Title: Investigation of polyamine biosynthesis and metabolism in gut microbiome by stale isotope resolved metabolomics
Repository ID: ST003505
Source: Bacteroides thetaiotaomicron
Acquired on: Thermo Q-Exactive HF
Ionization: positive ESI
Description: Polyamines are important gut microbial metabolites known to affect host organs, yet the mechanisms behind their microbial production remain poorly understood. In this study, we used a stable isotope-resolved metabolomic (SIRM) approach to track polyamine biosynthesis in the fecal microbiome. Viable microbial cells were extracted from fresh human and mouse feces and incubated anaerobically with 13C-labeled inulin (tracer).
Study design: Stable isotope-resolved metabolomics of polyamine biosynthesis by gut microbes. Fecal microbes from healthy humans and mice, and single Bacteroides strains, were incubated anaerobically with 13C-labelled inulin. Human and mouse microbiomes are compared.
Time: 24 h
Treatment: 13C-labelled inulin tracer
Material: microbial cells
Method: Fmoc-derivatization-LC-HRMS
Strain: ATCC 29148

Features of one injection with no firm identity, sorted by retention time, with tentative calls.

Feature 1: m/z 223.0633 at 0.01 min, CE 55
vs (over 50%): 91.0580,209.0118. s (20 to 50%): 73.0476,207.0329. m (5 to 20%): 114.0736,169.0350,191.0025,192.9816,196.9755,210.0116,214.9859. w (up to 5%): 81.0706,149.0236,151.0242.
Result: Reads as metal adduct ion.

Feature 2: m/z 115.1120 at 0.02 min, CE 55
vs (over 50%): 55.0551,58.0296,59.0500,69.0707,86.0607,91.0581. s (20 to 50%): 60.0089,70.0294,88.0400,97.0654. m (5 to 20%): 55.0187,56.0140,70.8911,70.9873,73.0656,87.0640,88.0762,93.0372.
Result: C7H15O+; most likely C7H14O as [M+H]+. No structure assigned. Some main peaks are unassigned, so the spectrum may be mixed.

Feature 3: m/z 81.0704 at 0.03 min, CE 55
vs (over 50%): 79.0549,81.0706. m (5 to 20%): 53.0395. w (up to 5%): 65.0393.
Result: Neutral losses: C2H4 to 53.0395. By mass alone: 79.0549 C6H7+. No confident formula. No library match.

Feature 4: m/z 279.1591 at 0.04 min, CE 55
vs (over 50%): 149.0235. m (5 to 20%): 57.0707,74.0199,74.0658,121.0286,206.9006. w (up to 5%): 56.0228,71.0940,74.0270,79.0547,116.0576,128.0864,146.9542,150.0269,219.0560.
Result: C16H23O4+; most likely C16H22O4 as [M+H]+. No structure assigned. Likely class: Benzene and substituted derivatives.
Peak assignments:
- m/z 57.0707 C4H9+
- m/z 79.0547 C6H7+
- m/z 121.0286 C7H5O2+
- m/z 149.0235 C8H5O3+
Structure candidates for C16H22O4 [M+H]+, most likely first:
- Dibutyl phthalate, CCCCOC(=O)c1ccccc1C(=O)OCCCC (39%)
- Diisobutyl phthalate, CC(C)COC(=O)c1ccccc1C(=O)OCC(C)C (11%)
- Octyl hydrogen phthalate, CCCCCCCCOC(=O)c1ccccc1C(=O)O (5%)
- Butyl isobutyl phthalate, CCCCOC(=O)c1ccccc1C(=O)OCC(C)C (5%)
- 2-Methyl butyl propyl phthalate, CCCOC(=O)c1ccccc1C(=O)OCC(C)CC (4%)
- other (36%)

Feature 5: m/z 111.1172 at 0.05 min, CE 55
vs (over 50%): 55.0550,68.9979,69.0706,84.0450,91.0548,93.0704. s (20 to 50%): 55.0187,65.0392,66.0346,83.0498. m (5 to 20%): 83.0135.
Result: Best ion formula, uncertain: C8H15+. Another ion of the same compound would help confirm this. The spectrum may be mixed.

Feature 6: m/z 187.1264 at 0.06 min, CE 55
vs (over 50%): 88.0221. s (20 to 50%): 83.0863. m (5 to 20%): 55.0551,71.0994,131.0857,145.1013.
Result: [M+H]+ of C9H18N2S, probably 3-cyclohexyl-1,1-dimethylthiourea, CN(C)C(=S)NC1CCCCC1.
Peak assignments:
- m/z 55.0551 C4H7+
- m/z 83.0863 C6H11+
- m/z 88.0221 C3H6NS+
Structure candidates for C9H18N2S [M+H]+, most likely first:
- 3-cyclohexyl-1,1-dimethylthiourea, CN(C)C(=S)NC1CCCCC1 (76%)
- other (24%)

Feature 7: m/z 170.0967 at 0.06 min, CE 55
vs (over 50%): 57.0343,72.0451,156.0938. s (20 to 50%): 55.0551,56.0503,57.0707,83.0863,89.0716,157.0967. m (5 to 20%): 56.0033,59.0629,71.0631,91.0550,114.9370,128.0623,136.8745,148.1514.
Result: By mass alone: 91.0550 C7H7+. No confident formula. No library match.

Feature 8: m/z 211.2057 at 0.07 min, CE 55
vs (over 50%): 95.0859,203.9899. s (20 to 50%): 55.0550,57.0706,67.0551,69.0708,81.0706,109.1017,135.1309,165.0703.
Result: Best ion formula, uncertain: C14H27O+.
Peak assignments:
- m/z 55.0550 C4H7+
- m/z 57.0706 C4H9+
- m/z 67.0551 C5H7+
- m/z 69.0708 C5H9+
- m/z 81.0706 C6H9+
- m/z 95.0859 C7H11+
- m/z 109.1017 C8H13+
Structure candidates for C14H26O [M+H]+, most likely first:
- 7E-Tetradecen-2-one, CCCCCCC=CCCCCC(C)=O (20%)
- Sandalore, CC1=CCC(CCC(C)C(C)O)C1(C)C (5%)
- 2,6,10-trimethylundeca-5,9-dien-1-ol, CC(C)=CCCC(C)=CCCC(C)CO (4%)
- other (71%)
